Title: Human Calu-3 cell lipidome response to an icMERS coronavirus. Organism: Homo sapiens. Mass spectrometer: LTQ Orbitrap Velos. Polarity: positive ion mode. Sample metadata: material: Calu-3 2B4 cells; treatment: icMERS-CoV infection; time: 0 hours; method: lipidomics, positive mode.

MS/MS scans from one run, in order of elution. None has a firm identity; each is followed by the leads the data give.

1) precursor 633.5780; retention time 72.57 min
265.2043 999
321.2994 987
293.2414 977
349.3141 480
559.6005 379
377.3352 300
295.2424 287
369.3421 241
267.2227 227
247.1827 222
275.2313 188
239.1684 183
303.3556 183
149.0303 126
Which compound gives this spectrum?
Tentative composition C41H77O4+. A better scan would help confirm this.

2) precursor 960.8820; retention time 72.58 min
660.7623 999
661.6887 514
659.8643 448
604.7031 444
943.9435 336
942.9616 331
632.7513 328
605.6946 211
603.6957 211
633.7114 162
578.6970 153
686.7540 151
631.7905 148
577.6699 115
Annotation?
Tentative composition C61H116NO6+. The selected precursor is its M+2 isotope peak.

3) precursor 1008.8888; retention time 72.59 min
991.8968 999 C65H117NO5+•
687.6956 485
661.6888 428 C45H89O2+
625.5934 222 C43H77O2+
709.6829 175 C49H89O2+
735.6949 163
707.6337 124 C48H83O3+
651.6047 93 C45H79O2+
653.6117 85
973.8995 56
313.2248 51
287.2018 31
627.6201 24
681.6377 24
Best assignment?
Tentative composition C65H118NO6+. A better scan would help confirm this. Estimated probability 0.76.

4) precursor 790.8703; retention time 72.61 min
790.8743 999 C54H112NO+ precursor
534.5978 119 C37H76N+
535.6016 46
772.8647 37 C54H110N+ (H2O lost)
773.8690 22
538.5927 10 C36H76NO+
562.6286 9 C39H80N+
520.5825 8 C36H74N+
184.0736 7
506.5668 7 C35H72N+
296.3318 5 C20H42N+
536.6051 5
What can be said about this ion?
Tentatively N,N-dioctadecyloctadecan-1-amine oxide, CCCCCCCCCCCCCCCCCC[N+]([O-])(CCCCCCCCCCCCCCCCCC)CCCCCCCCCCCCCCCCCC or a related isomer (C54H111NO, [M+H]+). Estimated probability 0.60.
Ranked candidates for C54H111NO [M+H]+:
  N,N-dioctadecyloctadecan-1-amine oxide, CCCCCCCCCCCCCCCCCC[N+]([O-])(CCCCCCCCCCCCCCCCCC)CCCCCCCCCCCCCCCCCC (0.60)
  other (0.40)

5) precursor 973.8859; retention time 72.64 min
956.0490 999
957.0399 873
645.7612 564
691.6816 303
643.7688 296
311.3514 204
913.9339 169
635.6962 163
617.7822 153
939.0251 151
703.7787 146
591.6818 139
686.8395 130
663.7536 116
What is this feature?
Tentative composition C61H117N2O6+. Another ion of the same compound would help confirm this.

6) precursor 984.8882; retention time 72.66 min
685.6977 999
967.8938 738 C63H117NO5+•
603.6331 385
601.6273 237 C42H81O+
687.6909 190
657.6609 126
631.6427 98
949.9318 89
629.6758 81
683.7432 72 C49H95+
659.6933 68
711.7095 68
713.7289 48
663.7233 46
What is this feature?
Tentative composition C63H118NO6+. A better scan would help confirm this. Estimated probability 0.83.

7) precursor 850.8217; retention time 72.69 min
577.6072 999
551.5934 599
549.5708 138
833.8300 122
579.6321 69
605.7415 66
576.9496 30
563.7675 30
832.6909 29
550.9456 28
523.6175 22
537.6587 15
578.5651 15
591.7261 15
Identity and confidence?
Tentative composition C54H108NO5+. A better scan would help confirm this.

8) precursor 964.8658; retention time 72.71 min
619.6968 999
947.8970 411
625.6011 68
691.7085 59 C50H91+
707.7062 57 C50H91O+
681.6783 54
679.6718 48
665.6689 39
311.2699 32
637.6177 29
609.6198 24
682.6715 22
653.6469 20
651.6651 19
Which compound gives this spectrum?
Tentative composition C63H114NO5+. A better scan would help confirm this. Estimated probability 0.78.
